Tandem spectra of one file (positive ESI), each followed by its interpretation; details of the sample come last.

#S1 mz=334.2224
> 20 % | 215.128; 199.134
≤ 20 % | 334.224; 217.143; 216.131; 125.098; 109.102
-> Candidate ion formulas, none certain: C16H32NO6+ (score 0.67, explains 86%). Under C16H32NO6+: main product ions: 217.143 C11H21O4+, 215.128 C11H19O4+, 199.134 C11H19O3+, 125.098 C8H13O+, 109.102 C8H13+. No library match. Retention time: 3.9 min.

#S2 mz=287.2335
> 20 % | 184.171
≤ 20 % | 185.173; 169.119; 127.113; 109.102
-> Likely carboxymethyl-dimethyl-[3-(octanoylamino)propyl]azanium, CCCCCCCC(=O)NCCC[N+](C)(C)CC(=O)[O-] (C15H30N2O3, [M+H]+). Retention time: 4.6 min.
Candidates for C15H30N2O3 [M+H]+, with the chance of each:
0.82 carboxymethyl-dimethyl-[3-(octanoylamino)propyl]azanium, CCCCCCCC(=O)NCCC[N+](C)(C)CC(=O)[O-]
0.18 something else
Peaks:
184.171 C11H22NO+ from *CCCNC(=O)CCCCCCC
127.113 C8H15O+ from *C(=O)CCCCCCC
109.102 C8H13+

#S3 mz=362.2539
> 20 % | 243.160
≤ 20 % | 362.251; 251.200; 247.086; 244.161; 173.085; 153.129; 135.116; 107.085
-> Ion formula probably C18H36NO6+. Another ion of the same compound would help confirm this. Retention time: 4.6 min.
Peaks:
362.251 C18H36NO6+ (precursor)
251.200 C16H27O2+
243.160 C13H23O4+
135.116 C10H15+
107.085 C8H11+

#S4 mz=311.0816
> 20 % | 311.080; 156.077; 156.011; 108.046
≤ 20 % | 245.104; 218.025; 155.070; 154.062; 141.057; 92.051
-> Likely Sulfadimethoxine, COc1cc(NS(=O)(=O)c2ccc(N)cc2)nc(OC)n1 (C12H14N4O4S, [M+H]+). Likely class: Benzene and substituted derivatives. Retention time: 4.8 min.
Candidates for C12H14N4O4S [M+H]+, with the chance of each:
0.78 Sulfadimethoxine, COc1cc(NS(=O)(=O)c2ccc(N)cc2)nc(OC)n1
0.09 sulphamoprine, COc1cc(OC)nc(NS(=O)(=O)c2ccc(N)cc2)n1
0.05 Sulfadoxine, COc1ncnc(NS(=O)(=O)c2ccc(N)cc2)c1OC
0.08 something else
Peaks:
311.080 C12H15N4O4S+ (precursor)
245.104 C12H13N4O2+
156.077 C6H10N3O2+ from *Nc1cc(OC)nc(OC)n1
156.011 C6H6NO2S+ from *S(=O)(=O)c1ccc(N)cc1
155.070 C8H11O3+
154.062 C6H8N3O2+ from *Nc1cc(OC)nc(OC)n1
108.046 C6H6NO+
92.051 C6H6N+ from *c1ccc(N)cc1

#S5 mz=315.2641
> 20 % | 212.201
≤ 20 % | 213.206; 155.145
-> [M+H]+ of C17H34N2O3; best candidate, uncertain: 2-[3-(decanoylamino)propyl-dimethylazaniumyl]acetate, CCCCCCCCCC(=O)NCCC[N+](C)(C)CC(=O)[O-]. Retention time: 5.5 min.
Candidates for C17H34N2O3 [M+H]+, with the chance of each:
0.54 2-[3-(decanoylamino)propyl-dimethylazaniumyl]acetate, CCCCCCCCCC(=O)NCCC[N+](C)(C)CC(=O)[O-]
0.46 something else
Peaks:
212.201 C13H26NO+
155.145 C10H19O+

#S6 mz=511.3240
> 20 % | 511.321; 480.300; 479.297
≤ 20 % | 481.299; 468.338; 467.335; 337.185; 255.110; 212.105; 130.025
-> Ion formula probably C26H48NaO8+. Retention time: 6.2 min.
Candidates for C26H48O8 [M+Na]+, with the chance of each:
0.10 COC1C(C)C(CC(=O)O)OC(O)(C(C)CC(C)C(O)C(C)(O)C(O)C(C)C=C(C)C)C1(C)C
0.90 something else
Peaks:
511.321 C26H48NaO8+ (precursor)
479.297 C25H44NaO7+
467.335 C25H48NaO6+
337.185 C15H29O8+
255.110 C9H19O8+

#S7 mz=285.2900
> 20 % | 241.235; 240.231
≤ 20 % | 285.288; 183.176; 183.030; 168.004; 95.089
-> Likely N-[3-(Dimethylamino)propyl]dodecanamide, CCCCCCCCCCCC(=O)NCCCN(C)C or a close isomer (C17H36N2O, [M+H]+). Likely class: Fatty Acyls. Retention time: 6.3 min.
Candidates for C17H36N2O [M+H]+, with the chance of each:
0.89 N-[3-(Dimethylamino)propyl]dodecanamide, CCCCCCCCCCCC(=O)NCCCN(C)C
0.11 something else
Peaks:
285.288 C17H37N2O+ (precursor)
240.231 C15H30NO+
183.176 C12H23O+

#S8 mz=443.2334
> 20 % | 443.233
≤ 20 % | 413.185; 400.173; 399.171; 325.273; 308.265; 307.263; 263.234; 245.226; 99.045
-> Ion formula C28H31N2O3+; adduct and structure open. Likely class: Benzopyrans. Retention time: 6.9 min.
Peaks:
443.233 C28H31N2O3+ (precursor)
413.185 C26H25N2O3+
399.171 C25H23N2O3+
99.045 C5H7O2+

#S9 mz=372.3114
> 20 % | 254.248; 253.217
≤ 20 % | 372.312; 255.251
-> Ion formula probably C21H42NO4+. Retention time: 7.0 min.
Candidates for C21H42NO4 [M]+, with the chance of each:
0.11 CCCCCCCCCCCC(CC(=O)OCC[N+](C)(C)C)OC(C)=O (in silico)
0.89 something else
Peaks:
372.312 C21H42NO4+ (precursor)
254.248 C16H32NO+
253.217 C16H29O2+

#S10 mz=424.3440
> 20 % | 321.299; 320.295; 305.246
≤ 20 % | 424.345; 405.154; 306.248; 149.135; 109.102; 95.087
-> Ion formula probably C25H46NO4+. A better scan would help confirm this. Retention time: 7.6 min.
Peaks:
424.345 C25H46NO4+ (precursor)
320.295 C21H38NO+
305.246 C20H33O2+
109.102 C8H13+

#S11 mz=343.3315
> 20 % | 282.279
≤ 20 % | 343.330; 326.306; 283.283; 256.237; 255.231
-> Likely formula C20H42N2O2 ([M+H]+, ion C20H43N2O2+). Retention time: 7.6 min.
Candidates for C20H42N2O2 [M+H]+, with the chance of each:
0.30 N-[2-(2-hydroxyethylamino)ethyl]hexadecanamide, CCCCCCCCCCCCCCCC(=O)NCCNCCO
0.09 CCCCCCCCCCCCCCCC(=O)N(CCN)CCO (in silico)
0.61 something else
Peaks:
343.330 C20H43N2O2+ (precursor)
326.306 C20H40NO2+
282.279 C18H36NO+
255.231 C16H31O2+

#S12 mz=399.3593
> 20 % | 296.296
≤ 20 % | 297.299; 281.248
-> Likely pendecamaine, CCCCCCCCCCCCCCCC(=O)NCCC[N+](C)(C)CC(=O)[O-] or a close isomer (C23H46N2O3, [M+H]+). Likely class: Carboxylic acids and derivatives. Retention time: 7.8 min.
Candidates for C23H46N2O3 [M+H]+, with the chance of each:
0.80 pendecamaine, CCCCCCCCCCCCCCCC(=O)NCCC[N+](C)(C)CC(=O)[O-]
0.20 something else
Peaks:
296.296 C19H38NO+
281.248 C18H33O2+

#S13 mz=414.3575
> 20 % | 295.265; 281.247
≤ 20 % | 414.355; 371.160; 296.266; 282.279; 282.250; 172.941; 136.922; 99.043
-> Ion formula probably C24H48NO4+. Retention time: 8.1 min.
Candidates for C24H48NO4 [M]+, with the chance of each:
0.13 2-(3-acetyloxyheptadecanoyloxy)ethyl-trimethylazanium, CCCCCCCCCCCCCCC(CC(=O)OCC[N+](C)(C)C)OC(C)=O
0.05 CCCCCCCCCCCCCC(CC(=O)OCC[N+](C)(C)C)OC(=O)CC
0.82 something else
Peaks:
414.355 C24H48NO4+ (precursor)
295.265 C19H35O2+
282.279 C18H36NO+
281.247 C18H33O2+
99.043 C5H7O2+

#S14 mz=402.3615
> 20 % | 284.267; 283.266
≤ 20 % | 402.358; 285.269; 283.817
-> Ion formula probably C23H48NO4+. Retention time: 8.1 min.
Candidates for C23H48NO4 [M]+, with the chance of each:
0.47 2-hexadecanoyloxyethyl-bis(2-hydroxyethyl)-methylazanium, CCCCCCCCCCCCCCCC(=O)OCC[N+](C)(CCO)CCO
0.53 something else
Peaks:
402.358 C23H48NO4+ (precursor)
283.266 C18H35O2+

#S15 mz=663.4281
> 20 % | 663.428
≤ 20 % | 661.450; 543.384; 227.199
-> Tentatively CCCCCCCCCCCC(=O)OCCOCCOCCOCCOCCOCCOCCOCCOCCOCCO or a related isomer (C32H64O12, [M+Na]+). A better scan would help confirm this. Retention time: 8.3 min.
Candidates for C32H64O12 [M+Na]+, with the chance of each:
0.56 CCCCCCCCCCCC(=O)OCCOCCOCCOCCOCCOCCOCCOCCOCCOCCO
0.44 something else
Peaks:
663.428 C32H64NaO12+ (precursor)
227.199 C14H27O2+

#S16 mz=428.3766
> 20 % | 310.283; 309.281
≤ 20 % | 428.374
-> Tentatively CCCCCCCCC=CCCCCCCCC(=O)OCC[N+](C)(CCO)CCO or a related isomer (C25H50NO4, [M]+). Retention time: 8.3 min.
Candidates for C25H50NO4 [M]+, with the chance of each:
0.59 CCCCCCCCC=CCCCCCCCC(=O)OCC[N+](C)(CCO)CCO
0.41 something else
Peaks:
428.374 C25H50NO4+ (precursor)
309.281 C20H37O2+

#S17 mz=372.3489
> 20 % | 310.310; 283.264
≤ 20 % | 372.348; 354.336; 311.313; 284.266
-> Likely formula C22H45NO3 ([M+H]+, ion C22H46NO3+). Retention time: 8.3 min.
Candidates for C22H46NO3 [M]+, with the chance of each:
0.11 2-hexadecanoyloxyethyl-(2-hydroxyethyl)-dimethylazanium, CCCCCCCCCCCCCCCC(=O)OCC[N+](C)(C)CCO
0.89 something else
Peaks:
372.348 C22H46NO3+ (precursor)
354.336 C22H44NO2+
310.310 C20H40NO+
283.264 C18H35O2+

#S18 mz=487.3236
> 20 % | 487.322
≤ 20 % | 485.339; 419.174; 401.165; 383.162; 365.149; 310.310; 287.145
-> Ion formula probably C24H48NaO8+. A better scan would help confirm this. Retention time: 8.4 min.

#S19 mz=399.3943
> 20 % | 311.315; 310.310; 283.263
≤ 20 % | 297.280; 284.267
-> Tentatively CCCCCCCCCCCCCCCCC(=O)NCCC[N+](C)(C)CCO or a related isomer (C24H51N2O2, [M]+). Likely class: Fatty Acyls. Retention time: 8.4 min.
Candidates, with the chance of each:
0.12 2-hydroxyethyl-dimethyl-[2-(octadecanoylamino)ethyl]azanium, CCCCCCCCCCCCCCCCCC(=O)NCC[N+](C)(C)CCO as [M]+
0.11 CCCCCCCCCCCCCCCCC(=O)NCCC[N+](C)(C)CCO as [M]+
0.03 N-[2-[ethyl(2-hydroxyethyl)amino]ethyl]octadecanamide, CCCCCCCCCCCCCCCCCC(=O)NCCN(CC)CCO as [M+H]+
0.74 something else
Peaks:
310.310 C20H40NO+
297.280 C19H37O2+
283.263 C18H35O2+

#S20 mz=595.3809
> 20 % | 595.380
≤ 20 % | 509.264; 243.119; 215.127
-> Ion formula probably C33H55O9+. A better scan would help confirm this. Retention time: 8.4 min.
Candidates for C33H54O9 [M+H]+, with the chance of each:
0.30 CC(C)CCC(O)C(C)C1C(OC2OC(CO)C(O)C(O)C2O)CC2C3CC=C4CC(O)CCC4(C)C3CC(=O)C21C
0.70 something else
Peaks:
595.380 C33H55O9+ (precursor)
243.119 C19H15+
215.127 C11H19O4+

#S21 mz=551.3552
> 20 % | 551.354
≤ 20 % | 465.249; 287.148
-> Likely formula C29H52O8 ([M+Na]+, ion C29H52NaO8+). Likely class: Benzene and substituted derivatives. A better scan would help confirm this. Retention time: 8.5 min.
Candidates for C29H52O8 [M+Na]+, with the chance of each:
0.43 CCCCCCC(C)(C)c1ccc(OCCOCCOCCOCCOCCOCCOCCO)cc1
0.03 CCC(C)(C)CC(C)(C)c1ccc(OCCOCCOCCOCCOCCOCCOCCO)cc1 (in silico)
0.54 something else
Peaks:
551.354 C29H52NaO8+ (precursor)
465.249 C23H38NaO8+

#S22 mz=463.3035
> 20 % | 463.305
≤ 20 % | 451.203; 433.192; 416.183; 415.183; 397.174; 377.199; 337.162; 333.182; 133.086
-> Ion formula probably C25H44NaO6+. Another ion of the same compound would help confirm this. Retention time: 8.5 min.

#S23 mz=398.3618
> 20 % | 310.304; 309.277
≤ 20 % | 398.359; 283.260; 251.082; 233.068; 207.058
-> Tentatively CCCCCCCCC=CCCCCCCCC(=O)OCC[N+](C)(C)CCO or a related isomer (C24H48NO3, [M]+). Likely class: Fatty Acyls. Retention time: 8.6 min.
Candidates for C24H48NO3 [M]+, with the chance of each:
0.52 CCCCCCCCC=CCCCCCCCC(=O)OCC[N+](C)(C)CCO
0.48 something else
Peaks:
398.359 C24H48NO3+ (precursor)
309.277 C20H37O2+
283.260 C18H35O2+

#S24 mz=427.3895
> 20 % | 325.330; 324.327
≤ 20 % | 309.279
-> Tentatively carboxymethyl-dimethyl-[3-(octadecanoylamino)propyl]azanium, CCCCCCCCCCCCCCCCCC(=O)NCCC[N+](C)(C)CC(=O)[O-] or a related isomer (C25H50N2O3, [M+H]+). Retention time: 8.6 min.
Candidates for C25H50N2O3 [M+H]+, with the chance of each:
0.68 carboxymethyl-dimethyl-[3-(octadecanoylamino)propyl]azanium, CCCCCCCCCCCCCCCCCC(=O)NCCC[N+](C)(C)CC(=O)[O-]
0.06 CC(C)CCCCCCCCCCCCCCC(=O)NCCC[N+](C)(C)CC(=O)[O-]
0.26 something else
Peaks:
324.327 C21H42NO+
309.279 C20H37O2+

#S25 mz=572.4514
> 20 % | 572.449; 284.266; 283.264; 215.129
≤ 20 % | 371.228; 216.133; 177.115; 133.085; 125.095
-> Ion formula probably C32H62NO7+. Retention time: 8.7 min.
Candidates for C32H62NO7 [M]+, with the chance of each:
0.14 CCCCCCCCCCCCCCCC(=O)OCC[N+](C)(CCO)CCOC(=O)CCCCCCCC(=O)O (in silico)
0.86 something else
Peaks:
572.449 C32H62NO7+ (precursor)
283.264 C18H35O2+
215.129 C11H19O4+
125.095 C8H13O+

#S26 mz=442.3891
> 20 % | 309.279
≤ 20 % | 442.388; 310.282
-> Ion formula probably C26H52NO4+. A better scan would help confirm this. Retention time: 8.8 min.
Peaks:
442.388 C26H52NO4+ (precursor)
309.279 C20H37O2+

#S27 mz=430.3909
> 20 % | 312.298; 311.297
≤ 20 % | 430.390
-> Tentatively bis(2-hydroxyethyl)-methyl-(2-octadecanoyloxyethyl)azanium, CCCCCCCCCCCCCCCCCC(=O)OCC[N+](C)(CCO)CCO or a related isomer (C25H52NO4, [M]+). Retention time: 8.8 min.
Candidates, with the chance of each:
0.62 bis(2-hydroxyethyl)-methyl-(2-octadecanoyloxyethyl)azanium, CCCCCCCCCCCCCCCCCC(=O)OCC[N+](C)(CCO)CCO as [M]+
0.04 2-(2-prop-2-enoxyethoxy)ethyl octadecanoate, C=CCOCCOCCOC(=O)CCCCCCCCCCCCCCCCC as [M+NH4]+
0.03 2-[2-[2-(methylamino)ethoxy]ethoxy]ethyl octadecanoate, CCCCCCCCCCCCCCCCCC(=O)OCCOCCOCCNC as [M+H]+
0.31 something else
Peaks:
430.390 C25H52NO4+ (precursor)
311.297 C20H39O2+

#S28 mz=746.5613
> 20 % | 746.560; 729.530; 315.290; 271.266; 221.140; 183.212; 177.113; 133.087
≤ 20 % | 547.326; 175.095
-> Ion formula probably C37H80NO13+. Retention time: 9.0 min.
Candidates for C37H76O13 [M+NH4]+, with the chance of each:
0.28 CCCCCCCCCCCCCOCCOCCOCCOCCOCCOCCOCCOCCOCCOCCOCCOCCO
0.04 CC(C)CCCCCCCCCCOCCOCCOCCOCCOCCOCCOCCOCCOCCOCCOCCOCCO
0.03 CCCCCCC(CCCCC)COCCOCCOCCOCCOCCOCCOCCOCCOCCOCCOCCOCCO
0.65 something else
Peaks:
746.560 C37H80NO13+ (precursor)
729.530 C37H77O13+
547.326 C24H51O13+
315.290 C19H39O3+
271.266 C17H35O2+
221.140 C10H21O5+
183.212 C13H27+
177.113 C8H17O4+
175.095 C8H15O4+

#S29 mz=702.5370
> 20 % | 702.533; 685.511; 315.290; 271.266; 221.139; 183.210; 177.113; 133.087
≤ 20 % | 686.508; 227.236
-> Likely formula C35H72O12 ([M+NH4]+, ion C35H76NO12+). Likely class: Organooxygen compounds. Retention time: 9.1 min.
Candidates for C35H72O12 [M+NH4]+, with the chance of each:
0.32 CCCCCCCCCCCCCOCCOCCOCCOCCOCCOCCOCCOCCOCCOCCOCCO
0.04 CC(C)CCCCCCCCCCOCCOCCOCCOCCOCCOCCOCCOCCOCCOCCOCCO
0.64 something else
Peaks:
702.533 C35H76NO12+ (precursor)
686.508 C34H72NO12+
685.511 C35H73O12+
315.290 C19H39O3+
271.266 C17H35O2+
227.236 C15H31O+
221.139 C10H21O5+
183.210 C13H27+
177.113 C8H17O4+

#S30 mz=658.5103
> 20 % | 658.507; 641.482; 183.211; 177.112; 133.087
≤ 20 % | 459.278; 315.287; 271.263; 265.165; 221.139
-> Tentatively C13-Alcohol-10-ethoxylate, CCCCCCCCCCCCCOCCOCCOCCOCCOCCOCCOCCOCCOCCOCCO or a related isomer (C33H68O11, [M+NH4]+). Likely class: Organooxygen compounds. Retention time: 9.1 min.
Candidates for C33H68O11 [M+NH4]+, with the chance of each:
0.41 C13-Alcohol-10-ethoxylate, CCCCCCCCCCCCCOCCOCCOCCOCCOCCOCCOCCOCCOCCOCCO
0.04 CC(C)CCCCCCCCCCOCCOCCOCCOCCOCCOCCOCCOCCOCCOCCO
0.55 something else
Peaks:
658.507 C33H72NO11+ (precursor)
641.482 C33H69O11+
459.278 C20H43O11+
315.287 C19H39O3+
271.263 C17H35O2+
265.165 C12H25O6+
221.139 C10H21O5+
183.211 C13H27+
177.112 C8H17O4+

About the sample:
Source given for the study: Homo sapiens
Acquired on: maXis
This injection: health: no asthma; material: child mattress dust
Dataset: Mattress Dust
